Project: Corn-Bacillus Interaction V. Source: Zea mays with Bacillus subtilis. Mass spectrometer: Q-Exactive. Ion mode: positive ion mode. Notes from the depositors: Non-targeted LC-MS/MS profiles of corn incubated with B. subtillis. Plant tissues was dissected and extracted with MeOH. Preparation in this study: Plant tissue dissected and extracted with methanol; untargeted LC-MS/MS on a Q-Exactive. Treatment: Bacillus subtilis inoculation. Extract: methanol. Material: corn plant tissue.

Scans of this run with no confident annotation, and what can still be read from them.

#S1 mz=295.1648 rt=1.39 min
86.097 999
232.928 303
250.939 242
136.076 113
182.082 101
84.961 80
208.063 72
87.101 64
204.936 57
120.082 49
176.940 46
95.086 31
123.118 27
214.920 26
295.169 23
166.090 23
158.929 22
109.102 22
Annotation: Likely H-Leu-Tyr-OH, CC(C)CC(N)C(=O)NC(Cc1ccc(O)cc1)C(=O)O or a close isomer (C15H22N2O4, [M+H]+). Class: Carboxylic acids and derivatives. Confidence 0.86.
Structure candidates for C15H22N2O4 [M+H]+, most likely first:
- H-Leu-Tyr-OH, CC(C)CC(N)C(=O)NC(Cc1ccc(O)cc1)C(=O)O (0.21)
- Ile-Tyr, CCC(C)C(N)C(=O)NC(Cc1ccc(O)cc1)C(=O)O (0.14)
- something else (0.65)
Peaks:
- m/z 86.097 C5H12N+
- m/z 120.082 C8H10N+ (loss of C7H13NO4)
- m/z 136.076 C8H10NO+ (loss of C7H13NO3)
- m/z 182.082 C9H12NO3+ (loss of C6H11NO)
- m/z 295.169 precursor

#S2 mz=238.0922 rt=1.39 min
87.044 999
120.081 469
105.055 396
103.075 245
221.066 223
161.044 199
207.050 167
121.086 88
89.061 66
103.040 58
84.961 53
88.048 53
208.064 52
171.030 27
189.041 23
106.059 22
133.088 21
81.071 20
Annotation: C8H16NO7+; most likely C8H12O7 as [M+NH4]+. No structure assigned. Confidence 0.76.
Peaks:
- m/z 87.044 C4H7O2+ (loss of C4H9NO5)
- m/z 89.061 C4H9O2+ (loss of C4H7NO5)
- m/z 103.040 C4H7O3+ (loss of C4H9NO4)
- m/z 103.075 C5H11O2+ (loss of C3H5NO5)
- m/z 105.055 C4H9O3+ (loss of C4H7NO4)
- m/z 161.044 C6H9O5+ (loss of C2H7NO2)
- m/z 207.050 C7H11O7+ (loss of CH5N)
- m/z 221.066 C8H13O7+ (loss of NH3)

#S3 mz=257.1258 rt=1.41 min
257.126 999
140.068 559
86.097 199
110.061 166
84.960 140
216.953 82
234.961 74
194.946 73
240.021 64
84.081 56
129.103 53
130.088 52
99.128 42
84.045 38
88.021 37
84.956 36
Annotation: Likely Coumaroyl putrescin, NCCCCNC(=O)C=Cc1ccc(O)cc1 (C13H18N2O2, [M+Na]+). This ion alone may not settle the call. Confidence 0.81.
Peaks:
- m/z 84.045 C4H6NO+ (loss of C9H12NNaO)
- m/z 84.081 C5H10N+ (loss of C8H8NNaO2)
- m/z 86.097 C5H12N+ (loss of C8H6NNaO2)
- m/z 129.103 C6H13N2O+ (loss of C7H5NaO)
- m/z 140.068 C5H11NNaO2+ (loss of C8H7N)
- m/z 257.126 precursor

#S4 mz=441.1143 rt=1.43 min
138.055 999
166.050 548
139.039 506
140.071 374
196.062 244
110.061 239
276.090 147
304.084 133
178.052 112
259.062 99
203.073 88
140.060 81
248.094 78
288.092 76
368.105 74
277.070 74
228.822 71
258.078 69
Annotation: Unknown.

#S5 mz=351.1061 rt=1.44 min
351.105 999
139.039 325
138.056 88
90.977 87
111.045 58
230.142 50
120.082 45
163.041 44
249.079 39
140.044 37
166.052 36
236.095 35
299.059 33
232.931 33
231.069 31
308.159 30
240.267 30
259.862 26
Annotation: Small ions: 138.056 C7H8NO2+, 120.082 C8H10N+, 111.045 C6H7O2+.

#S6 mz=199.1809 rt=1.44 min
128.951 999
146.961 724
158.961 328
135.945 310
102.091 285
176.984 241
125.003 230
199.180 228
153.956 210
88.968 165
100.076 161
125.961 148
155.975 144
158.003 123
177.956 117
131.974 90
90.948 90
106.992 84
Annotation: Best ion formula, uncertain: C11H23N2O+. This spectrum alone may not be enough to confirm it. Much of the strong signal is not assigned to this ion.

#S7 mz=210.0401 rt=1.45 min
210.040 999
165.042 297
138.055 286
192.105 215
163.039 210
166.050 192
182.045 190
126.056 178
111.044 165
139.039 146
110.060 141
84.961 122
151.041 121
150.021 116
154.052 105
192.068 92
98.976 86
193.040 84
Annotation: The ion is C9H8NO5+. This scan alone may not settle the call.

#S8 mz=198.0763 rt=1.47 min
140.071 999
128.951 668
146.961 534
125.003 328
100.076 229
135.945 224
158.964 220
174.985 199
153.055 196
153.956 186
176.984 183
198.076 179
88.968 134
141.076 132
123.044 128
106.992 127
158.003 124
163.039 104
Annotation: Best ion formula, uncertain: C9H12NO4+. This scan alone may not settle the call. Much of the strong signal is not assigned to this ion.

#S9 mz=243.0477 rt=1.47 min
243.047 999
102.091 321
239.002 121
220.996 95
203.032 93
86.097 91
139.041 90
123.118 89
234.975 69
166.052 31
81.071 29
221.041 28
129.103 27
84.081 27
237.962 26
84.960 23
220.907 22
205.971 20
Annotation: No annotation.

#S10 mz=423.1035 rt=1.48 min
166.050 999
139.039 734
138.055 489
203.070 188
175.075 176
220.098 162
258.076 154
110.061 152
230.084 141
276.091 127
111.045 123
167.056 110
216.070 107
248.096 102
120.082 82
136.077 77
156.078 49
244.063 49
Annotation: Tentatively DIMBOA, COc1ccc2c(c1)OC(O)C(=O)N2O (C9H9NO5, [2M+H]+). This ion alone may not settle the call. Confidence 0.60.
Peaks:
- m/z 120.082 C8H10N+
- m/z 138.055 C7H8NO2+
- m/z 139.039 C7H7O3+
- m/z 166.050 C8H8NO3+
- m/z 175.075 C11H11O2+
- m/z 203.070 C12H11O3+
- m/z 220.098 C12H14NO3+
- m/z 230.084 C16H10N2+•
- m/z 248.096 C16H12N2O+•
- m/z 258.076 C14H12NO4+ (loss of C4H7NO6)
- m/z 276.091 C17H12N2O2+•

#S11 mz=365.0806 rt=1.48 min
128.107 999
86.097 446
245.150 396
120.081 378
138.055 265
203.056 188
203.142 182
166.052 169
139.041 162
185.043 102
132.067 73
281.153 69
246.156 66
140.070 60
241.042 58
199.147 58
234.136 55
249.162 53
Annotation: Small ions: 120.081 C8H10N+, 86.097 C5H12N+. Commonly read as 120.081 (phenylalanine immonium), 86.097 (leucine or isoleucine immonium), though other structures fit.

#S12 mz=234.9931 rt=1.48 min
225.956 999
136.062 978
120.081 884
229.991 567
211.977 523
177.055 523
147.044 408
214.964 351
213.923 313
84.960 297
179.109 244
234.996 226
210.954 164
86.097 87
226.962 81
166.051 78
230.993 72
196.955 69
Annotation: Reads as inorganic or metal-containing ion. Confidence 0.80.

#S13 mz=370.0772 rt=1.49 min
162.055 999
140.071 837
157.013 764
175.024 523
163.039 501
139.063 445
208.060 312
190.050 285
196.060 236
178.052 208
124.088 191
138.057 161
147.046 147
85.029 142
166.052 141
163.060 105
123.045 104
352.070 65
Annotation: C15H16NO10+; most likely C15H15NO10 as [M+H]+. No structure assigned. This scan alone may not settle the call. Confidence 0.71.
Peaks:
- m/z 85.029 C4H5O2+
- m/z 123.045 C7H7O2+
- m/z 139.063 C7H9NO2+•
- m/z 140.071 C7H10NO2+
- m/z 157.013 C6H5O5+
- m/z 162.055 C9H8NO2+
- m/z 163.039 C9H7O3+
- m/z 175.024 C6H7O6+ (loss of C9H9NO4)
- m/z 190.050 C10H8NO3+ (loss of C5H8O7)
- m/z 196.060 C9H10NO4+ (loss of C6H6O6)
- m/z 208.060 C10H10NO4+ (loss of C5H6O6)

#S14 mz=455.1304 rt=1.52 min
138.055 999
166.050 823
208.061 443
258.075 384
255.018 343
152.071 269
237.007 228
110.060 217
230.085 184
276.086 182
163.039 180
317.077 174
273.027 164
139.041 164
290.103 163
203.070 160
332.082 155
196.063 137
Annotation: Candidate ion formulas, none certain: C16H27N2O11S+ (100% of fragment height). Small ions: 152.071 C8H10NO2+.

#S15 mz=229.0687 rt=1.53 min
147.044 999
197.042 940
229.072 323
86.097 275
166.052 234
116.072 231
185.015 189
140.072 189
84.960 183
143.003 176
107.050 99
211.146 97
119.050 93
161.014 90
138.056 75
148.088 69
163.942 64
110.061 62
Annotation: Mass differences fit CH4O to 197.042.

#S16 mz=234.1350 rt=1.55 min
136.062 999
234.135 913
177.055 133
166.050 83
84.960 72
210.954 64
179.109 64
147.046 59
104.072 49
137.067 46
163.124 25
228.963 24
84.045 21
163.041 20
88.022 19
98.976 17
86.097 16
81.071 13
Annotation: Best ion formula, uncertain: C10H20NO5+. This scan alone may not settle the call.

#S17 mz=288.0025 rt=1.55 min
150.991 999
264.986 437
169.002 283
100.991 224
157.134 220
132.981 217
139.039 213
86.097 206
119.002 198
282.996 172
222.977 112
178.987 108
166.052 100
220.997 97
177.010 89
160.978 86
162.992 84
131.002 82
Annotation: Probably not a sample metabolite as such: calcium adduct ion, CaC9H9N2O5Na+. Confidence 0.73.

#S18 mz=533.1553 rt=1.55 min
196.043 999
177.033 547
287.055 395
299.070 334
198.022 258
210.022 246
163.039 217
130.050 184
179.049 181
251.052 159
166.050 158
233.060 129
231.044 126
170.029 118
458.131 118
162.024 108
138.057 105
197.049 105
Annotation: C20H29N4O11S+; most likely C20H28N4O11S as [M+H]+. No structure assigned. Class: Carboxylic acids and derivatives. Confidence 0.79.
Peaks:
- m/z 130.050 C5H8NO3+
- m/z 162.024 C8H6N2S+•
- m/z 163.039 C9H7O3+
- m/z 166.050 C8H8NO3+
- m/z 170.029 C3H8NO7+
- m/z 196.043 C9H10NO2S+
- m/z 198.022 C8H8NO3S+
- m/z 210.022 C9H8NO3S+
- m/z 299.070 C12H15N2O5S+
- m/z 458.131 C14H26N4O11S+•

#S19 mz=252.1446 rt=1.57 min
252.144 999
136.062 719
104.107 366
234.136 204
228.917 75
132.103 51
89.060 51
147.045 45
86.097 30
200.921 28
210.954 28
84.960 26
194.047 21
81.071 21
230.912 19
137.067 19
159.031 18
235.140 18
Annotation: Best ion formula, uncertain: C10H22NO6+. This ion alone may not settle the call.

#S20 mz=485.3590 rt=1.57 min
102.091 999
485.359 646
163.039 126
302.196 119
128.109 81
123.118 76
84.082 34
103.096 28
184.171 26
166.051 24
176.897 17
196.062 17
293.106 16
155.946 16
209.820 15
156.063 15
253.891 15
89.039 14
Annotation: Likely CC1(C)CC(OC(=O)CCC(=O)OC2CC(C)(C)N(CCO)C(C)(C)C2)CC(C)(C)N1CCO (C26H48N2O6, [M+H]+). Class: Piperidines. Confidence 0.71.
Structure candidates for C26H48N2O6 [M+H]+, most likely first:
- CC1(C)CC(OC(=O)CCC(=O)OC2CC(C)(C)N(CCO)C(C)(C)C2)CC(C)(C)N1CCO (0.71)
- CCON1C(C)(C)CC(OC(=O)CCC(=O)OC2CC(C)(C)N(OCC)C(C)(C)C2)CC1(C)C (0.04)
- something else (0.25)
Peaks:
- m/z 102.091 C5H12NO+
- m/z 163.039 C9H7O3+
- m/z 302.196 C15H28NO5+ (piece *OC(=O)CCC(=O)OC1CC(C)(C)N(CCO)C(C)(C)C1)
- m/z 485.359 precursor

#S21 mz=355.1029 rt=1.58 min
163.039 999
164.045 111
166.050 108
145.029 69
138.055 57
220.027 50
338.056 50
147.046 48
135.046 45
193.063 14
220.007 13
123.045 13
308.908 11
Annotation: Tentatively Chlorogenic Acid, O=C(C=Cc1ccc(O)c(O)c1)OC1CC(O)(C(=O)O)CC(O)C1O or a related isomer (C16H18O9, [M+H]+). This ion alone may not settle the call. Confidence 0.58.
Peaks:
- m/z 145.029 C9H5O2+
- m/z 163.039 C9H7O3+ (loss of C7H12O6)

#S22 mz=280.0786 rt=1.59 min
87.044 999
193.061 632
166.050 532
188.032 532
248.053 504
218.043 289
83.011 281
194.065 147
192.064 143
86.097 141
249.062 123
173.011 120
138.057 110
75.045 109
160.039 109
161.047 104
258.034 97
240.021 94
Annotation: Mass differences fit CH4O to 248.053. Small ions: 87.044 C4H7O2+, 86.097 C5H12N+, 75.045 C3H7O2+.

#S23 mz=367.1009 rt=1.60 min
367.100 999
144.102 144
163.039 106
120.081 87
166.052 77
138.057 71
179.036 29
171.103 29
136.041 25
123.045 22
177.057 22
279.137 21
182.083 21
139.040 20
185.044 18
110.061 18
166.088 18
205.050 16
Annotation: Mass differences fit C6H10O5 to 205.050. Small ions: 144.102 C7H14NO2+, 139.040 C7H7O3+, 120.081 C8H10N+, 110.061 C6H8NO+. Commonly read as 120.081 (phenylalanine immonium), though other structures fit.

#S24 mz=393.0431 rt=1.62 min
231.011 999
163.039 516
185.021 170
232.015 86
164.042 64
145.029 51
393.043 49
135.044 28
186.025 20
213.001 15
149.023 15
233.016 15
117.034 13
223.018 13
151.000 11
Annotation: Tentatively 2-O-Caffeoylhydroxycitric acid, O=C(O)CC(O)(C(=O)O)C(OC(=O)C=Cc1ccc(O)c(O)c1)C(=O)O (C15H14O11, [M+Na]+). Confidence 0.59.
Structure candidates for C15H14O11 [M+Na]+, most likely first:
- 2-O-Caffeoylhydroxycitric acid, O=C(O)CC(O)(C(=O)O)C(OC(=O)C=Cc1ccc(O)c(O)c1)C(=O)O (0.59)
- something else (0.41)
Peaks:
- m/z 145.029 C9H5O2+
- m/z 163.039 C9H7O3+
- m/z 185.021 C9H6NaO3+
- m/z 231.011 C6H8NaO8+ (loss of C9H6O3)
- m/z 393.043 precursor

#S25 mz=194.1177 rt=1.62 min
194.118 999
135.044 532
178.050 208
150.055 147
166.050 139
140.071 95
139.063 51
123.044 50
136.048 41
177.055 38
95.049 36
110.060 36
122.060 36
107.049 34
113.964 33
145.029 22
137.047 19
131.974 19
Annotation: C11H16NO2+; most likely C11H15NO2 as [M+H]+. No structure assigned. Confidence 0.71.
Peaks:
- m/z 95.049 C6H7O+ (loss of C5H9NO)
- m/z 107.049 C7H7O+ (loss of C4H9NO)
- m/z 110.060 C6H8NO+ (loss of C5H8O)
- m/z 122.060 C7H8NO+ (loss of C4H8O)
- m/z 123.044 C7H7O2+ (loss of C4H9N)
- m/z 135.044 C8H7O2+ (loss of C3H9N)
- m/z 140.071 C7H10NO2+ (loss of C4H6)
- m/z 150.055 C8H8NO2+ (loss of C3H8)
- m/z 194.118 precursor
